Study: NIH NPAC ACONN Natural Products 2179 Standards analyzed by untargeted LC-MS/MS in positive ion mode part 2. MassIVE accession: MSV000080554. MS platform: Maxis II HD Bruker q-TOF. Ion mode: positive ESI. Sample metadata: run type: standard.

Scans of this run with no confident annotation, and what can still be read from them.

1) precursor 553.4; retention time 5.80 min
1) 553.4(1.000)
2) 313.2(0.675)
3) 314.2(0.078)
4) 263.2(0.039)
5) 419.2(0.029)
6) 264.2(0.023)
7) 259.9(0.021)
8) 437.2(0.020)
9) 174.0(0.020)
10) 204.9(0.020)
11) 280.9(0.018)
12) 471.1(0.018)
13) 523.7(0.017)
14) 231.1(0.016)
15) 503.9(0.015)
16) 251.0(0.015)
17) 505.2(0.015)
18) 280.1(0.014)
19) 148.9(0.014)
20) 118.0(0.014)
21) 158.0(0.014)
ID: Tentative composition C30H58NaO5S+. This ion alone may not settle the call. Confidence 0.84.

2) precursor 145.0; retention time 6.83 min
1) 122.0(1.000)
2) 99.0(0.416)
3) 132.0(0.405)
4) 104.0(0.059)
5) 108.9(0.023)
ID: Reads as chromium adduct ion (CrC2H7NO3+). A better scan would help confirm this. Confidence 0.72.

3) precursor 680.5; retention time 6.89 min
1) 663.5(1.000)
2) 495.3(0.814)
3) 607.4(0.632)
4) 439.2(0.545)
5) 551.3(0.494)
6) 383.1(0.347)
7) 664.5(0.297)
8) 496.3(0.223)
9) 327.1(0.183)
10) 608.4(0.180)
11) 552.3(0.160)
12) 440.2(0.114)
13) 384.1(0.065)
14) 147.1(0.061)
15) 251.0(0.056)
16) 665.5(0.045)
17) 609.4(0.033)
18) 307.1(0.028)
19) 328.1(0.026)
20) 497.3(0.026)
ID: [M+NH4]+ of C42H63O4P, probably Tris(2,4-di-tert-butylphenyl)phosphate, CC(C)(C)c1ccc(OP(=O)(Oc2ccc(C(C)(C)C)cc2C(C)(C)C)Oc2ccc(C(C)(C)C)cc2C(C)(C)C)c(C(C)(C)C)c1. Confidence 0.85.
Possible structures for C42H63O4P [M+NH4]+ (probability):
  Tris(2,4-di-tert-butylphenyl)phosphate, CC(C)(C)c1ccc(OP(=O)(Oc2ccc(C(C)(C)C)cc2C(C)(C)C)Oc2ccc(C(C)(C)C)cc2C(C)(C)C)c(C(C)(C)C)c1 0.85
  none of these 0.15

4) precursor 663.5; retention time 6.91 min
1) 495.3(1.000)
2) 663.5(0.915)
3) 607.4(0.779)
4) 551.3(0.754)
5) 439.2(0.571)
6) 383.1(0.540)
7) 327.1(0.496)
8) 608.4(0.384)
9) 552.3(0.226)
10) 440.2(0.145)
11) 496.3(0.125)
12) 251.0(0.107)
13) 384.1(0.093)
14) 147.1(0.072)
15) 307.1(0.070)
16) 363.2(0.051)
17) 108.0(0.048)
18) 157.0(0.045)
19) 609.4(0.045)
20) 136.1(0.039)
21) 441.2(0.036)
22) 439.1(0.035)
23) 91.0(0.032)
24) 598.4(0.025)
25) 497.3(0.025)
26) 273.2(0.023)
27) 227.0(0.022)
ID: [M+H]+ of C42H63O4P, probably Tris(2,4-di-tert-butylphenyl)phosphate, CC(C)(C)c1ccc(OP(=O)(Oc2ccc(C(C)(C)C)cc2C(C)(C)C)Oc2ccc(C(C)(C)C)cc2C(C)(C)C)c(C(C)(C)C)c1. Confidence 0.81.
Possible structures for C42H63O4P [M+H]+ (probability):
  Tris(2,4-di-tert-butylphenyl)phosphate, CC(C)(C)c1ccc(OP(=O)(Oc2ccc(C(C)(C)C)cc2C(C)(C)C)Oc2ccc(C(C)(C)C)cc2C(C)(C)C)c(C(C)(C)C)c1 0.81
  none of these 0.19

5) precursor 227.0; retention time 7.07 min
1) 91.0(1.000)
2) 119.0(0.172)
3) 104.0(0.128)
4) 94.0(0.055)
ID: Reads as inorganic or metal-containing ion. Confidence 0.80.

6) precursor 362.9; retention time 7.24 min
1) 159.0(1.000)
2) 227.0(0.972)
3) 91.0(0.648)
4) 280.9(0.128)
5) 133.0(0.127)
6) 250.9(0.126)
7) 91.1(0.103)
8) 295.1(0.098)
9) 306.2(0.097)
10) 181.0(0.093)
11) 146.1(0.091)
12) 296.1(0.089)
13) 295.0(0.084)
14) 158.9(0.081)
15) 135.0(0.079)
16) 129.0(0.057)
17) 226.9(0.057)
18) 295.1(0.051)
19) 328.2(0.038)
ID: Reads as inorganic or metal-containing ion. Confidence 0.80.

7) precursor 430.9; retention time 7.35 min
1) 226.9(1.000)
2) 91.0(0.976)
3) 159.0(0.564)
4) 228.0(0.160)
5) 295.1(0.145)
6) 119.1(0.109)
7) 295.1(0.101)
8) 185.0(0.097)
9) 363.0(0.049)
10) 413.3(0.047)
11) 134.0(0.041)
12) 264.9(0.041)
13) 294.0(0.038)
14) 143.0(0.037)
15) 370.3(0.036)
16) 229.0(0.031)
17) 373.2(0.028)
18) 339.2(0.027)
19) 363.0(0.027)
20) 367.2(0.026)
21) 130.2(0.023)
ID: Reads as inorganic or metal-containing ion. Confidence 0.80.

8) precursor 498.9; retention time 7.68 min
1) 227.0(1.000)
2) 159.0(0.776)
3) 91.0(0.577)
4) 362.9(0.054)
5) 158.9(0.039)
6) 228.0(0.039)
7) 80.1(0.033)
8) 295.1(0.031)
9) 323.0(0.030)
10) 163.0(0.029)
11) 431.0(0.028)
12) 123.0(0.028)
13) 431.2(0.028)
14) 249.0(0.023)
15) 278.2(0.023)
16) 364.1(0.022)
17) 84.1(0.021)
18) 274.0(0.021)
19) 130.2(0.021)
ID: Reads as salt cluster ion (C7H3O10F6Na6+). Confidence 0.96.

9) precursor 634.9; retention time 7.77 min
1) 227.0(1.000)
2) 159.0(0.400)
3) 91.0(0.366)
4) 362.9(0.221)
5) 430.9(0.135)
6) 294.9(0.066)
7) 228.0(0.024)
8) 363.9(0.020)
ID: Reads as inorganic or metal-containing ion. Confidence 0.80.

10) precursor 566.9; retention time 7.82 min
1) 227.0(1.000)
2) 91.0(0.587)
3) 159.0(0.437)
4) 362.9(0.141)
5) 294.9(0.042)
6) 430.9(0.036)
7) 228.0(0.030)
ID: Reads as inorganic or metal-containing ion. Confidence 0.80.

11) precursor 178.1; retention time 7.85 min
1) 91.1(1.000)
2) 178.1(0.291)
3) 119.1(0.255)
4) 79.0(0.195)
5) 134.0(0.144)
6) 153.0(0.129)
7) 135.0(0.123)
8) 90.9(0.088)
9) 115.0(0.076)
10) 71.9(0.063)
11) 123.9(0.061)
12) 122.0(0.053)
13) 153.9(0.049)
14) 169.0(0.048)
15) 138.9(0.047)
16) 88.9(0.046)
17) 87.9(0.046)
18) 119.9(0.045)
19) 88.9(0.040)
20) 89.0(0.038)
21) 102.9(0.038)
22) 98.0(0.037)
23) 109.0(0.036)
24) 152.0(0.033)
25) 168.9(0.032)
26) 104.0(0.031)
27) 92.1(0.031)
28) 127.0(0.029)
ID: Tentative composition C11H16NO+. A better scan would help confirm this. Confidence 0.88.

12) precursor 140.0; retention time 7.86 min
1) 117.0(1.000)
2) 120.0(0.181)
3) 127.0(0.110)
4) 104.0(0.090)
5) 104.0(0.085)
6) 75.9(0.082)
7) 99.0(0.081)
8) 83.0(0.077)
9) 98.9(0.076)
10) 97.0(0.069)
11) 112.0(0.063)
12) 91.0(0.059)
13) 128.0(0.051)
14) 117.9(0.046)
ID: Reads as inorganic or metal-containing ion. Confidence 0.80.

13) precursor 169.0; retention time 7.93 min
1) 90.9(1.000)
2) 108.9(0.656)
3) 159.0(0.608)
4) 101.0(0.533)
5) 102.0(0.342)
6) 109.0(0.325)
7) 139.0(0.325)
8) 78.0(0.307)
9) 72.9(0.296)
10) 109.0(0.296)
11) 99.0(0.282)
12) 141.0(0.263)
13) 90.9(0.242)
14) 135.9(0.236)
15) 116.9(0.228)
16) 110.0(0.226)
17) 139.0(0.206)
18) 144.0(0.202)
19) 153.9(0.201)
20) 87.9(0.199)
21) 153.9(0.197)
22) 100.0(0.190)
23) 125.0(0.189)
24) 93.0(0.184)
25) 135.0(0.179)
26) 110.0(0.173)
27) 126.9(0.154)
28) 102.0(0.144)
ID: Reads as inorganic or metal-containing ion. A better scan would help confirm this. Confidence 0.78.

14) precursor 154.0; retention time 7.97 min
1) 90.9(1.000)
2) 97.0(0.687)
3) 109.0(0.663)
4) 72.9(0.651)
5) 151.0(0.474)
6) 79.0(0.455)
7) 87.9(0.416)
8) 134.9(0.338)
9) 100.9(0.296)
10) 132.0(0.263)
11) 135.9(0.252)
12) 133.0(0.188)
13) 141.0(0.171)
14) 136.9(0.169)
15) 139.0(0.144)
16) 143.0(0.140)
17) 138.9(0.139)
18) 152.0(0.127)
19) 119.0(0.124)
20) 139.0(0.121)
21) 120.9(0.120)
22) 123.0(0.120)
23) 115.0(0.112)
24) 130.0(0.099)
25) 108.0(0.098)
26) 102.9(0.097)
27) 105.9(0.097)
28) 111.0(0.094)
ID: Reads as inorganic or metal-containing ion. Confidence 0.80.

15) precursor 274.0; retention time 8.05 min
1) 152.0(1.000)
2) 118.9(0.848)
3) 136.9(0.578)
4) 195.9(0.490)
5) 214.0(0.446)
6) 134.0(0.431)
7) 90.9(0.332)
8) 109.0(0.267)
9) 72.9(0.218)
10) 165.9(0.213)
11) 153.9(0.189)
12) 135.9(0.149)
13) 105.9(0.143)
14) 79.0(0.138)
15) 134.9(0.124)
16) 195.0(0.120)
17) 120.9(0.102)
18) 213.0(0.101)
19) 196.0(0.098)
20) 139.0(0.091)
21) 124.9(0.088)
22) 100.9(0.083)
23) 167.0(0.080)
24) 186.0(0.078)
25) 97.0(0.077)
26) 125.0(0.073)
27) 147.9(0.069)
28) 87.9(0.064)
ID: Reads as inorganic or metal-containing ion. Confidence 0.80.

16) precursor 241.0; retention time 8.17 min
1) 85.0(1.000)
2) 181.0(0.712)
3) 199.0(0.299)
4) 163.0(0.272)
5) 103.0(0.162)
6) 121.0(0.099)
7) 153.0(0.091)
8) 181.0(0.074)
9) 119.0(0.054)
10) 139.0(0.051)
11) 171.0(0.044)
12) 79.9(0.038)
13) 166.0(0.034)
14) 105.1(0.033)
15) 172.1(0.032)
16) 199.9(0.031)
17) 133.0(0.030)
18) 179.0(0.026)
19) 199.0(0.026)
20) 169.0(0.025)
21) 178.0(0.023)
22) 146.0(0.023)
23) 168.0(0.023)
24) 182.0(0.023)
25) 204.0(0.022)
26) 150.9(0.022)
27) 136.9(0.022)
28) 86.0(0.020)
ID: Reads as inorganic or metal-containing ion. Confidence 0.80.

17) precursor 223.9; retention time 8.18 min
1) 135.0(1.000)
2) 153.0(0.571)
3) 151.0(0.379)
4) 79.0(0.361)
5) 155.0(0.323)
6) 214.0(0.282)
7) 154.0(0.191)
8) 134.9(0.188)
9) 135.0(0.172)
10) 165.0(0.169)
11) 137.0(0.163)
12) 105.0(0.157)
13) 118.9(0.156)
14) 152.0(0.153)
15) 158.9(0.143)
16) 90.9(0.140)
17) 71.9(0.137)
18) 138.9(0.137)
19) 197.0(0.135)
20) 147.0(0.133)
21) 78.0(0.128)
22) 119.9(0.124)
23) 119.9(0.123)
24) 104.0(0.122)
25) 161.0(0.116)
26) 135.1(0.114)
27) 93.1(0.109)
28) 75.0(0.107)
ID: Reads as inorganic or metal-containing ion. A better scan would help confirm this. Confidence 0.76.

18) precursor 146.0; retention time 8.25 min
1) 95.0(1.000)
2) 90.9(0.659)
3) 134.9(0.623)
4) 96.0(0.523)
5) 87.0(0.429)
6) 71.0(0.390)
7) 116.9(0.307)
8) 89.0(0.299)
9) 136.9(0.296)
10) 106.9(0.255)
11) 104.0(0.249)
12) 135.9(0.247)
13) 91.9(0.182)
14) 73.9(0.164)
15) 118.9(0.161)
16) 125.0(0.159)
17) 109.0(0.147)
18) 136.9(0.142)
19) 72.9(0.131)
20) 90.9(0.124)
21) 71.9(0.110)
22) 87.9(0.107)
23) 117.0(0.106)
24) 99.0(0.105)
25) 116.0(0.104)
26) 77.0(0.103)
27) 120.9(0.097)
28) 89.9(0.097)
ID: Reads as inorganic or metal-containing ion. A better scan would help confirm this. Confidence 0.71.

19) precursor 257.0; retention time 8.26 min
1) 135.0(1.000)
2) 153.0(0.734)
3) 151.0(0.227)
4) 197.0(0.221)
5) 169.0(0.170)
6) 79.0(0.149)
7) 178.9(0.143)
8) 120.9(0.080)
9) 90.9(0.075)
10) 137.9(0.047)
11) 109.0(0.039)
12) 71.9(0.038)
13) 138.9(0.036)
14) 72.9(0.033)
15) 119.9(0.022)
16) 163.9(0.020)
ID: Reads as inorganic or metal-containing ion. Confidence 0.80.
